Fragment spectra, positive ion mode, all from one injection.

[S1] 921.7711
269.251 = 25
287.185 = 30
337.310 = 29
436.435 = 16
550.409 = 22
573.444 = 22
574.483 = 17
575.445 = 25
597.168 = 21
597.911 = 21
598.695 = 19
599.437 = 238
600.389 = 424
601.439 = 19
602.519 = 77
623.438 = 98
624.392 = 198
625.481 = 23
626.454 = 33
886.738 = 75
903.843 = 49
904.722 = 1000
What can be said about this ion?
Tentative composition C63H101O4+. Retention time: 1333 s.

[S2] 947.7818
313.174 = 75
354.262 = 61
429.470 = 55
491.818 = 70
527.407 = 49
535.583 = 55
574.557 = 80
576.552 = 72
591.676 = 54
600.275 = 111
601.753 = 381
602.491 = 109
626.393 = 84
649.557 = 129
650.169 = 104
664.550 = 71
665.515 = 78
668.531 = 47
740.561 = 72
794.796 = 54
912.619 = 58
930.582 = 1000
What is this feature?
Tentative composition C61H104NO6+. The selected precursor is its M+1 isotope peak. Retention time: 1334 s.

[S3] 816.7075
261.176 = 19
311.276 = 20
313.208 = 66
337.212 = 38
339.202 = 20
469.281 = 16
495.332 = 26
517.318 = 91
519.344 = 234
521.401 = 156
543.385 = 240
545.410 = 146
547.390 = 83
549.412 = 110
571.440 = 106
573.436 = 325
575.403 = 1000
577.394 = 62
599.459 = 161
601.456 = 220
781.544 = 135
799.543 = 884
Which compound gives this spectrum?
Tentative composition C51H94NO6+. Much of the strong signal is not assigned to this ion. Retention time: 1337 s.

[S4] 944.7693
269.160 = 17
287.203 = 12
291.247 = 11
293.217 = 50
309.231 = 15
311.188 = 73
313.187 = 47
319.251 = 22
337.197 = 78 C26H25+
339.189 = 41
573.393 = 27
597.429 = 52
599.422 = 1000
601.483 = 49 C38H65O5+
623.392 = 195
625.435 = 26
645.442 = 40
647.427 = 218 C41H59O6+
649.426 = 40
671.404 = 16
909.664 = 72
927.618 = 758
What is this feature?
Tentative composition C61H102NO6+. A better scan would help confirm this. (p = 0.72). Retention time: 1341 s.

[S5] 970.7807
279.082 = 67 C21H11O+
293.710 = 162
300.991 = 224
313.249 = 254
327.231 = 150 C22H31O2+
339.396 = 828 C24H51+
367.295 = 160
403.481 = 145
417.354 = 95
495.532 = 159
549.271 = 112
623.466 = 812 C40H63O5+
624.951 = 312
625.598 = 1000
627.721 = 140
649.622 = 678 C46H81O+
651.570 = 110 C44H75O3+
673.417 = 310
879.896 = 95
935.790 = 351
953.613 = 620
954.187 = 176
What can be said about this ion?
Tentative composition C63H104NO6+. A better scan would help confirm this. (p = 0.72). Retention time: 1342 s.

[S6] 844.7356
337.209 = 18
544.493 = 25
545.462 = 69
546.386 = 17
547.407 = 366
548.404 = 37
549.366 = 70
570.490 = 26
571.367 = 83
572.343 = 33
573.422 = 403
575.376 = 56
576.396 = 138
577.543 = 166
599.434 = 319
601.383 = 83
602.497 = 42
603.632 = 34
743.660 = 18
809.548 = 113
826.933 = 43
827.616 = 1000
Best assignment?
Tentative composition C53H98NO6+. A better scan would help confirm this. Much of the strong signal is not assigned to this ion. Retention time: 1345 s.

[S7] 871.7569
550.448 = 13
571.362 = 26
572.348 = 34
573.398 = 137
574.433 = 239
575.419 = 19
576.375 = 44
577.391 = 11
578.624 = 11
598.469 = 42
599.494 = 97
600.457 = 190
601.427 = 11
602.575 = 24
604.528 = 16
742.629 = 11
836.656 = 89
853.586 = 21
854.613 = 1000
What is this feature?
Tentative composition C55H100NO6+. The selected precursor is its M+1 isotope peak. Retention time: 1350 s.

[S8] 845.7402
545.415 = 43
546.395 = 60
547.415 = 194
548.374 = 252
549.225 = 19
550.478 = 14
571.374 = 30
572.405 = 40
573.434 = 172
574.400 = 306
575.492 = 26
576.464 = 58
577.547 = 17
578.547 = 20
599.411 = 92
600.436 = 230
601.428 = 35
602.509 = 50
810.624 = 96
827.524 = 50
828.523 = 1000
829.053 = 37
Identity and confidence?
Tentative composition C53H98NO6+. The selected precursor is its M+1 isotope peak. Retention time: 1353 s.

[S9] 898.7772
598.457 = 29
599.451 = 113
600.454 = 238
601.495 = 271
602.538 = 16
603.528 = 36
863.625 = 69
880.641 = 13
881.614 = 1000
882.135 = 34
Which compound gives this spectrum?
Tentative composition C57H104NO6+. A better scan would help confirm this. Much of the strong signal is not assigned to this ion. Retention time: 1356 s.

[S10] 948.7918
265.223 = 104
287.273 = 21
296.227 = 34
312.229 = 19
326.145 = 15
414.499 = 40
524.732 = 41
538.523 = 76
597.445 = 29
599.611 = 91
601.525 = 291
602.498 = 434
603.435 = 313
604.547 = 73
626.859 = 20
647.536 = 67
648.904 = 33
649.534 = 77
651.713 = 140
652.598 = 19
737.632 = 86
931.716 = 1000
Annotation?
Tentative composition C61H106NO6+. A better scan would help confirm this. Much of the strong signal is not assigned to this ion. Retention time: 1364 s.

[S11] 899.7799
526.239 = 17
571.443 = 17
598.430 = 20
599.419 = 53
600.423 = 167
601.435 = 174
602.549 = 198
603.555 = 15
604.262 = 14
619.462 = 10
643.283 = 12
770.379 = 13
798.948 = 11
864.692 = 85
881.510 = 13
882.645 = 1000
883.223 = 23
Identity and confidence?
Tentative composition C57H104NO6+. The selected precursor is its M+1 isotope peak. Retention time: 1367 s.

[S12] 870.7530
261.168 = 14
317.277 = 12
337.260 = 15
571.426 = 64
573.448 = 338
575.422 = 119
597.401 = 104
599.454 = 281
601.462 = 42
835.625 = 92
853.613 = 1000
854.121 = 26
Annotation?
Tentative composition C55H100NO6+. Much of the strong signal is not assigned to this ion. Retention time: 1374 s.

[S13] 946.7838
265.167 = 13
269.190 = 13
293.219 = 50
311.149 = 84 C16H23O6+
313.337 = 23
319.306 = 10
337.204 = 40
339.206 = 56
573.460 = 18
575.410 = 14
599.469 = 183 C38H63O5+
600.624 = 16
601.455 = 1000
603.339 = 21
625.401 = 49
647.426 = 157
649.413 = 160
911.634 = 47
929.613 = 566
Identity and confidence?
Tentative composition C61H104NO6+. A better scan would help confirm this. (p = 0.72). Retention time: 1374 s.

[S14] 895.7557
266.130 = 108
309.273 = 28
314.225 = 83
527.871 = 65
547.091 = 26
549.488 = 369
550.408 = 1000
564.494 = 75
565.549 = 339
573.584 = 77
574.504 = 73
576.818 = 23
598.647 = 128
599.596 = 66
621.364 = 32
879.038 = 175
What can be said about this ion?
Tentative composition C57H100NO6+. The selected precursor is its M+1 isotope peak. (p = 0.55). Retention time: 1375 s.

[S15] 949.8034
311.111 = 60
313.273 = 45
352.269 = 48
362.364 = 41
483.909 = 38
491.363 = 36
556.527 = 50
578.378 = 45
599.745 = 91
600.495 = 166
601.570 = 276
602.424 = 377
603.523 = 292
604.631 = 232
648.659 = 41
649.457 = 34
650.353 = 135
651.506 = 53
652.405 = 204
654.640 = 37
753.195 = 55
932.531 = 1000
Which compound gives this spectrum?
Tentative composition C61H106NO6+. The selected precursor is its M+1 isotope peak. Retention time: 1387 s.

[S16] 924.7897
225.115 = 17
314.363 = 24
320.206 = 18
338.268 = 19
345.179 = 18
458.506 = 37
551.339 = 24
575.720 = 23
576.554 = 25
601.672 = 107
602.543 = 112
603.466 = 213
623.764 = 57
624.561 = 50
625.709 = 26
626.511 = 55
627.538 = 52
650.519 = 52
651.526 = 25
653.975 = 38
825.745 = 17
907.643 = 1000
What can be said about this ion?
Tentative composition C57H107NNaO6+. This ion alone may not settle the call. Much of the strong signal is not assigned to this ion. Retention time: 1389 s.

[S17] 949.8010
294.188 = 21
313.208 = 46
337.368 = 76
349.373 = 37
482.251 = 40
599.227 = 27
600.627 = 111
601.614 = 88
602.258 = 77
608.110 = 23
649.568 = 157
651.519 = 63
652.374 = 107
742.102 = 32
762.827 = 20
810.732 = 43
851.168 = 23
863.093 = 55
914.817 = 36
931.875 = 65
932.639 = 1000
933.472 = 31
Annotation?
Tentative composition C61H106NO6+. The selected precursor is its M+1 isotope peak. Retention time: 1397 s.

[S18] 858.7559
299.226 = 115
319.248 = 42 C17H35O5+
445.526 = 49
485.116 = 64
523.233 = 48
559.382 = 94
561.438 = 614
573.305 = 271
575.391 = 52
585.414 = 57
587.493 = 82
599.032 = 85
599.581 = 716 C41H75O2+
601.694 = 84
602.578 = 96 C36H76NO5+
615.872 = 77
627.198 = 49
715.802 = 52
729.462 = 41
823.657 = 98
841.039 = 138
841.637 = 1000
Identity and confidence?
Tentative composition C54H100NO6+. A better scan would help confirm this. (p = 0.72). Retention time: 1400 s.

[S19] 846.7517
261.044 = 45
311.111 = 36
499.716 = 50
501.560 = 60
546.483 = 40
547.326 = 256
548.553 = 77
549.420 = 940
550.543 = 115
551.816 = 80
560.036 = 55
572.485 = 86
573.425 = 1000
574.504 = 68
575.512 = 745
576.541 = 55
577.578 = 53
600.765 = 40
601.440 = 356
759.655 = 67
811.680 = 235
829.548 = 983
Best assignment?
Tentative composition C53H100NO6+. Much of the strong signal is not assigned to this ion. Retention time: 1403 s.

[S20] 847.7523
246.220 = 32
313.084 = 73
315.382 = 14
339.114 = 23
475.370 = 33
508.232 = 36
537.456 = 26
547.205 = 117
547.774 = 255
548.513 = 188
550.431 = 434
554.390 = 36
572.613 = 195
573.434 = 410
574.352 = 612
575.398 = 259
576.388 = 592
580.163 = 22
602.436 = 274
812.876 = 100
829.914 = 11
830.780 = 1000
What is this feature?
Tentative composition C53H100NO6+. The selected precursor is its M+1 isotope peak. Retention time: 1403 s.

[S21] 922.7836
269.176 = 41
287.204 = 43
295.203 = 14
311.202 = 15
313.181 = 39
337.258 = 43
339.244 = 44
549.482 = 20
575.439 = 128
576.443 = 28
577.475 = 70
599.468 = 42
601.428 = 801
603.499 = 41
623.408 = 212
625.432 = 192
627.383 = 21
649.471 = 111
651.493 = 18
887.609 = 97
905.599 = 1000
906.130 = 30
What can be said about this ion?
Tentative composition C59H104NO6+. Much of the strong signal is not assigned to this ion. Retention time: 1405 s.

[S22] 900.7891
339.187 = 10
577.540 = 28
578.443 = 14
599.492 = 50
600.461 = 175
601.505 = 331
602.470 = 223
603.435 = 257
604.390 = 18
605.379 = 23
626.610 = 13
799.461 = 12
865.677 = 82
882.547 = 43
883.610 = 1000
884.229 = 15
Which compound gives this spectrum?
Tentative composition C57H104NO6+. The selected precursor is its M+2 isotope peak. Retention time: 1409 s.

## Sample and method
Organism: Mus musculus
MS platform: LTQ-FT Thermo Scientific
Study design: Lipid droplets were isolated from hepatocytes of mice that were fed normal chow, fasted, or fed a high-fat diet. Lipidomic profiles of triacylglycerols and phospholipids were compared to see how nutritional stress changes the lipid droplet lipidome.
Preparation in this study: Lipid droplets isolated from mouse liver, lipids extracted, diluted 1:50 for TG and 1:3 for phospholipids; reverse-phase C18 UHPLC (Hypersil GOLD) with positive ESI on LTQ-FT Ultra.
Method: phospholipid positive mode LC-MS, FT-ICR
Material: hepatocyte lipid droplets
Genotype: wild type
Treatment: fasted, normal chow diet
Data set: MetaboLights MTBLS26 - GNPS Lipidomic analysis of lipid droplets from murine hepatocytes reveals distinct signatures for nutritional stress.
